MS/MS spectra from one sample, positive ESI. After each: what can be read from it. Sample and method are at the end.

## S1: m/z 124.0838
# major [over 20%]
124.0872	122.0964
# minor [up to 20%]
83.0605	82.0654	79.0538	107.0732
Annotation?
Unassigned. tR 20.5 min.

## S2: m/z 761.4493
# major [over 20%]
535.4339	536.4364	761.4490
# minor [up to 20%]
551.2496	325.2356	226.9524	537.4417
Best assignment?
Peaks explained: 551.2496 C23H44NaO11S+, 325.2356 C17H34NaO4+. A weak lead: SQDG 28:0, C37H70O12S, [M+Na]+. tR 19.9 min.

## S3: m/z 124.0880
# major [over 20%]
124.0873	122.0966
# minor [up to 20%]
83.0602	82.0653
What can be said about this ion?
Fragment formulas: 83.0602 C4H7N2+, 82.0653 C5H8N+. Best ion formula, uncertain: C6H10N3+. tR 20.2 min.

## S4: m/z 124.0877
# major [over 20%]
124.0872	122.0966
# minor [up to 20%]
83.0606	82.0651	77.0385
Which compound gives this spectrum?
Best ion formula, uncertain: C6H10N3+. tR 20.5 min.

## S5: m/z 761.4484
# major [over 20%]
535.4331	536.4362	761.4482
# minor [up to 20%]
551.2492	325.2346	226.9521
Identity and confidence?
A weak lead: SQDG 28:0, C37H70O12S, [M+Na]+. A better scan would help confirm this. tR 19.9 min.

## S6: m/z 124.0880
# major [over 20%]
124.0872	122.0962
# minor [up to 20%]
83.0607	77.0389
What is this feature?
Best ion formula, uncertain: C6H10N3+. tR 20.4 min.

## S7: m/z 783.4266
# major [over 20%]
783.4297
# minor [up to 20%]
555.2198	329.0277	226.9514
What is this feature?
Best ion formula, uncertain: C42H64NaO12+. A better scan would help confirm this. tR 19.9 min.

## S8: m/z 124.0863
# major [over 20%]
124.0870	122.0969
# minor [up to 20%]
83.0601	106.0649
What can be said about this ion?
Ion formula C6H10N3+; adduct and structure open. A better scan would help confirm this. tR 20.4 min.

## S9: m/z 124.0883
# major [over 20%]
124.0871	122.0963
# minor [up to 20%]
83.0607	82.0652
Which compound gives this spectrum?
Fragment formulas: 83.0607 C4H7N2+, 82.0652 C5H8N+. Best ion formula, uncertain: C6H10N3+. tR 20.3 min.

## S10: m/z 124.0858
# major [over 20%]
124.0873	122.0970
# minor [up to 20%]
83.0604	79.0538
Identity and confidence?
Ion C6H10N3+, likely [M+H]+ of C6H9N3; structure open. tR 20.1 min.

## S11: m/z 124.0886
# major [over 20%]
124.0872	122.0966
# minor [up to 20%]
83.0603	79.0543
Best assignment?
Ion C6H10N3+, likely [M+H]+ of C6H9N3; structure open. tR 20.3 min.

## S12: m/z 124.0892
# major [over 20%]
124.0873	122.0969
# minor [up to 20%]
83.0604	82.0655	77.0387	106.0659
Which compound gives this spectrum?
Small ions: 82.0655 C5H8N+. tR 20.5 min.

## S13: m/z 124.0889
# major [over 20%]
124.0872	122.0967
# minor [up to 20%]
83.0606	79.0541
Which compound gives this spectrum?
Ion C6H10N3+, likely [M+H]+ of C6H9N3; structure open. tR 20.3 min.

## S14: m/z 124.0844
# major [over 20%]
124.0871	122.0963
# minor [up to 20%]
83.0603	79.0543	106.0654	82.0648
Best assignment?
No annotation. tR 20.6 min.

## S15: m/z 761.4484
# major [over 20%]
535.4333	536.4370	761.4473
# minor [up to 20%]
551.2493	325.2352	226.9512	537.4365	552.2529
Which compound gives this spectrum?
A weak lead: SQDG 28:0, C37H70O12S, [M+Na]+. A better scan would help confirm this. tR 19.9 min.

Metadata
Organism or sample type: Pseudo-nitzschia multistriata
Acquired on: Bruker Daltonics maXis series
Preparation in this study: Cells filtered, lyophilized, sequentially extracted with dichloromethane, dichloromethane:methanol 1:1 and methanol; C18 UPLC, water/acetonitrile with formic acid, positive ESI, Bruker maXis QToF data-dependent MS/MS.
Material: cell pellet endo-metabolites
Medium: artificial sea water
Title: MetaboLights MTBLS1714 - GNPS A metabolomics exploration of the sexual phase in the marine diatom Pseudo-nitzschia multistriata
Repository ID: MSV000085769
